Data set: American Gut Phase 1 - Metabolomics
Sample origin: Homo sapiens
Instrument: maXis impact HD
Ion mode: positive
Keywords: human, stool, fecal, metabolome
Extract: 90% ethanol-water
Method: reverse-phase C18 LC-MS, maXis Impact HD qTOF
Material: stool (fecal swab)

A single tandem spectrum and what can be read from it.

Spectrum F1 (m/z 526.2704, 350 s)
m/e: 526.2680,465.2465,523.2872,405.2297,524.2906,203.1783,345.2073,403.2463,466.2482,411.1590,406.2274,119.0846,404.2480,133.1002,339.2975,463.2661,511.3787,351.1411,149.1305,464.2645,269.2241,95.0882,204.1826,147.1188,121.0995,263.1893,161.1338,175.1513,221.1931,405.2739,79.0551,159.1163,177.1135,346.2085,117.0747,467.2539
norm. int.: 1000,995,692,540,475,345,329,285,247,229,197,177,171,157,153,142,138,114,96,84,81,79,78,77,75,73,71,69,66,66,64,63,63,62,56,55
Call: Fragments with one fitting formula: 159.1163 C12H15+, 119.0846 C9H11+, 79.0551 C6H7+. No formula scored well. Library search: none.
